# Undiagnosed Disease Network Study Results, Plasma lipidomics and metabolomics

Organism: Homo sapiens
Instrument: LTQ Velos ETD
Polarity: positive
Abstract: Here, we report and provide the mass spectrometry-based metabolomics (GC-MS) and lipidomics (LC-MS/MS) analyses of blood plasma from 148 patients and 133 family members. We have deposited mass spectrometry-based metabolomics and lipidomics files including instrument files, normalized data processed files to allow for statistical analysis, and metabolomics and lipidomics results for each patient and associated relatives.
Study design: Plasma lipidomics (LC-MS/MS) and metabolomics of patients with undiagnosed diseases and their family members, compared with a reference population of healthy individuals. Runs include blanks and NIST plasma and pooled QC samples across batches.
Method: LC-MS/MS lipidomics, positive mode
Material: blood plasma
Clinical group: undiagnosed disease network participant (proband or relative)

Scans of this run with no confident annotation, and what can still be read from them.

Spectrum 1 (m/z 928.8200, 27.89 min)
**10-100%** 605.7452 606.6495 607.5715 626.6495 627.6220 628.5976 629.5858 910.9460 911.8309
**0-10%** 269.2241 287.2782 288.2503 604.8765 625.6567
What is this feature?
Ion formula probably C59H108NO6+. What was isolated is the M+2 isotope of that ion.

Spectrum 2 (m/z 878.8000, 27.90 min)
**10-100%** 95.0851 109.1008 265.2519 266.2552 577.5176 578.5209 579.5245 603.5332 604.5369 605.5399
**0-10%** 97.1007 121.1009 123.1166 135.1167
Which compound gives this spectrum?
Low-mass fragments fit 135.1167 C10H15+, 123.1166 C9H15+, 121.1009 C9H13+, 109.1008 C8H13+, 97.1007 C7H13+, 95.0851 C7H11+. No formula scored well. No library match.

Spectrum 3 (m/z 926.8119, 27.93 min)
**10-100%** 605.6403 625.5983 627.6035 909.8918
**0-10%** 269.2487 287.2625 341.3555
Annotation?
Ion formula probably C59H108NO6+.

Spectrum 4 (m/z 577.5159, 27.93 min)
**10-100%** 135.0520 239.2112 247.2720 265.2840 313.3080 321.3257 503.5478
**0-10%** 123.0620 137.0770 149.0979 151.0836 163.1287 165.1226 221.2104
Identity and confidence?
The ion is C37H69O4+. This scan alone may not settle the call.

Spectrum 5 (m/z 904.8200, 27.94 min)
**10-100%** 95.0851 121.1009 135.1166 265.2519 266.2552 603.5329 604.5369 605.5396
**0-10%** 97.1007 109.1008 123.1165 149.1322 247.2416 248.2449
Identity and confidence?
The ion is C57H108NO6+. What was isolated is the M+2 isotope of that ion.

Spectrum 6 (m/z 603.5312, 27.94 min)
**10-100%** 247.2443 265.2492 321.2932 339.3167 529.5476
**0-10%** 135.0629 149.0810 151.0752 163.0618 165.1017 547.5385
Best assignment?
Ion formula probably C39H71O4+. Much of the strong signal is not assigned to this ion.

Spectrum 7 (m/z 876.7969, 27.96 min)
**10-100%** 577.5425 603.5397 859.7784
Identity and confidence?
Ion formula probably C55H106NO6+. Likely class: Glycerolipids. (p = 0.83)

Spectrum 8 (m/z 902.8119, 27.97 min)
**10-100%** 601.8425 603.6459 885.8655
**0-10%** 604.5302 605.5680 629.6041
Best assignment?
Ion formula probably C57H108NO6+. This scan alone may not settle the call.

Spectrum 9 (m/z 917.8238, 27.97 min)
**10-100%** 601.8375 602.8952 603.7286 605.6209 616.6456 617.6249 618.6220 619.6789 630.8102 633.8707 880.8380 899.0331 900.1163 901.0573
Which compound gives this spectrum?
Ion formula probably C57H109N2O6+. This scan alone may not settle the call. Much of the strong signal is not assigned to this ion.

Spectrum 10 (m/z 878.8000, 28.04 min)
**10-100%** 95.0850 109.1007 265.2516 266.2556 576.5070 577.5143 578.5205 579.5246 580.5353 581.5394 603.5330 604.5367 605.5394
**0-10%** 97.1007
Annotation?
Low-mass fragments fit 109.1007 C8H13+, 97.1007 C7H13+, 95.0850 C7H11+. No formula scored well. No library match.

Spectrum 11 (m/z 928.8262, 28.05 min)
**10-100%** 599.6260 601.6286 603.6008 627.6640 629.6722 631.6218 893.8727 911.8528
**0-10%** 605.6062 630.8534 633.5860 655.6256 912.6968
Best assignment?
The ion is C59H110NO6+. This scan alone may not settle the call.

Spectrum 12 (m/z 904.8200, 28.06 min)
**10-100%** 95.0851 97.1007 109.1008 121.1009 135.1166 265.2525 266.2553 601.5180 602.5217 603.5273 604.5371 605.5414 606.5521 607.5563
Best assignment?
The ion is C57H108NO6+. What was isolated is the M+2 isotope of that ion.

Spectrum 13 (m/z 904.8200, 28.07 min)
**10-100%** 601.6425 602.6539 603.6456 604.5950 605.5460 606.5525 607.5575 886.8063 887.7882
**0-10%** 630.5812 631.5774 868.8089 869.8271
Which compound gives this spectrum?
Ion formula probably C57H108NO6+. What was isolated is the M+2 isotope of that ion.

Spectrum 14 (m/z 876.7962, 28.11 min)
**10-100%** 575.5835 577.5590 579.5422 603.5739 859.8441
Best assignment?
The ion is C55H106NO6+. This scan alone may not settle the call.

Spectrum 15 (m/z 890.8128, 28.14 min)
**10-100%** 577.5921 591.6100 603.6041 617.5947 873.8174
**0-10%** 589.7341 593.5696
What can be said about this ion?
Ion formula probably C56H108NO6+.

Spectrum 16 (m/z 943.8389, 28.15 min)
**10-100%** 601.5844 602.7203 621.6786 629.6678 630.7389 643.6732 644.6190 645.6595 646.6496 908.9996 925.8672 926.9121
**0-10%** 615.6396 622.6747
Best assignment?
Ion formula probably C59H111N2O6+. Another ion of the same compound would help confirm this.

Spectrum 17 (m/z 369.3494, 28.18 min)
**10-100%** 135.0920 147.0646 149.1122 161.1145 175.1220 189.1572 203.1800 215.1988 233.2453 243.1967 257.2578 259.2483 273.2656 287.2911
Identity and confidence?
Ion formula probably C27H45+. This scan alone may not settle the call. Much of the strong signal is not assigned to this ion.

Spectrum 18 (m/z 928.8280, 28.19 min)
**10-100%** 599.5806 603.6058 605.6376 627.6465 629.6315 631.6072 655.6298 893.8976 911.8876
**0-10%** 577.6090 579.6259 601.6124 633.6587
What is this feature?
The ion is C59H110NO6+. This scan alone may not settle the call.

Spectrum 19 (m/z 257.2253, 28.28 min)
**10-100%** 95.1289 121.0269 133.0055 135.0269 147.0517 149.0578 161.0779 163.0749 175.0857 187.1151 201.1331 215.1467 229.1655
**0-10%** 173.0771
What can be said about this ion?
The ion is C19H29+. This scan alone may not settle the call. Much of the strong signal is not assigned to this ion.

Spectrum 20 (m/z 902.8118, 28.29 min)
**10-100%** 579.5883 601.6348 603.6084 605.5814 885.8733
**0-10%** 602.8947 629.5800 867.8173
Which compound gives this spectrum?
The ion is C57H108NO6+. This scan alone may not settle the call.

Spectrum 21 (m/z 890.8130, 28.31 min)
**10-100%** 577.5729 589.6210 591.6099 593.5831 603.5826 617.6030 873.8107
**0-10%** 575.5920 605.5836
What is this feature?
The ion is C56H108NO6+. This scan alone may not settle the call.

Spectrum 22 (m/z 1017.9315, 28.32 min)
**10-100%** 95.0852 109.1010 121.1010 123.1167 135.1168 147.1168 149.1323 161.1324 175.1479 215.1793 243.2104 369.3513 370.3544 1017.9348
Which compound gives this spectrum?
Low-mass fragments fit 161.1324 C12H17+, 149.1323 C11H17+, 147.1168 C11H15+, 135.1168 C10H15+, 123.1167 C9H15+, 121.1010 C9H13+, 109.1010 C8H13+, 95.0852 C7H11+. No formula scored well. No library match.

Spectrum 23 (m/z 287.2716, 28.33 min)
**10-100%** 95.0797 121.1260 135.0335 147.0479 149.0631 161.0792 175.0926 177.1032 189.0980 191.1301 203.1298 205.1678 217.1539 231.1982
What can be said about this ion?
The ion is C21H35+. This scan alone may not settle the call. Much of the strong signal is not assigned to this ion.

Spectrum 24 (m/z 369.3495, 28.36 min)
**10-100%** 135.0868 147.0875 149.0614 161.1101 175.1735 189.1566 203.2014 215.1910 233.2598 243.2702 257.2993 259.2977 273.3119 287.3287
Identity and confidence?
The ion is C27H45+. This scan alone may not settle the call. Much of the strong signal is not assigned to this ion.

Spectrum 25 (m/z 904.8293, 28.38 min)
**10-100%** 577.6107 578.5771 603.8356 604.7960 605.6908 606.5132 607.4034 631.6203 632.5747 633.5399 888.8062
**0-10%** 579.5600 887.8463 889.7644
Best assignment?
The ion is C57H110NO6+. This scan alone may not settle the call.

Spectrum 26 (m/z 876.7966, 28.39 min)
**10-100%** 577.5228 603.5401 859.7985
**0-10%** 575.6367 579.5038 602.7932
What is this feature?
The ion is C55H106NO6+. This scan alone may not settle the call.

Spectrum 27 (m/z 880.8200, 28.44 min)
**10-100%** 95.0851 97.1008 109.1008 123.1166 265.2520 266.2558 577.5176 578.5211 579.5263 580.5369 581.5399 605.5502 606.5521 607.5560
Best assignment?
The ion is C55H108NO6+. What was isolated is the M+2 isotope of that ion.

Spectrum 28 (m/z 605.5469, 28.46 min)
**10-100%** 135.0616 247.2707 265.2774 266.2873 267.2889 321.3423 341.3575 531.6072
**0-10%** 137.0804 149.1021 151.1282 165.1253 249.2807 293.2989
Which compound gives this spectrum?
The ion is C39H73O4+. This scan alone may not settle the call.

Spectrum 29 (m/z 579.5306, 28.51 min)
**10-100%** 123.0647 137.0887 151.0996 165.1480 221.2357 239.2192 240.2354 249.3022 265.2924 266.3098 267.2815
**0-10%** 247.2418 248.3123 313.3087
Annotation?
The ion is C37H71O4+. This scan alone may not settle the call.
